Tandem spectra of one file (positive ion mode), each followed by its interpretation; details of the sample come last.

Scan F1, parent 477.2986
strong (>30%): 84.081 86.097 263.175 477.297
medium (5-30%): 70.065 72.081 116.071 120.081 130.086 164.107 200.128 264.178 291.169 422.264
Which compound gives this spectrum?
Low-mass fragments fit 130.086 C6H12NO2+, 120.081 C8H10N+, 116.071 C5H10NO2+, 86.097 C5H12N+, 84.081 C5H10N+, 72.081 C4H10N+, 70.065 C4H8N+. Retention 2.4 min.

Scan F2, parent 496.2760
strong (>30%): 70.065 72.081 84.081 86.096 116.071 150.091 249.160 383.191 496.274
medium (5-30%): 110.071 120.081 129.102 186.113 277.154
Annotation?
Low-mass fragments fit 120.081 C8H10N+, 116.071 C5H10NO2+, 86.096 C5H12N+, 84.081 C5H10N+, 72.081 C4H10N+, 70.065 C4H8N+. Retention 2.4 min.

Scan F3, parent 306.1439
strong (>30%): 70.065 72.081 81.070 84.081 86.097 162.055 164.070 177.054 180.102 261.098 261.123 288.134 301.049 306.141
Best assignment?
Precursor loses H2O to 288.134, CH3NO to 261.123. Candidate ion formulas, none certain: C15H20N3O4+ (82% of fragment height). The first would be C15H19N3O4 as [M+H]+. Under C15H20N3O4+: assigned ions: 288.134 C15H18N3O3+, 261.123 C14H17N2O3+, 180.102 C10H14NO2+, 177.054 C10H9O3+, 164.070 C9H10NO2+, 162.055 C9H8NO2+, 86.097 C5H12N+, 84.081 C5H10N+, 81.070 C6H9+, 72.081 C4H10N+, 70.065 C4H8N+. Retention 2.4 min.

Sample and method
Source: Mus musculus
Acquired on: Q Exactive
Study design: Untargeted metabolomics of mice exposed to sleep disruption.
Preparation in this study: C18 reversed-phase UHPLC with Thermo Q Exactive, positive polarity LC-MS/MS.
Treatment: sleep disruption (group not specified)
Method: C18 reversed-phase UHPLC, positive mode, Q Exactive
Strain: C57BL/6N
Data set: ONR MouseStudy
Repository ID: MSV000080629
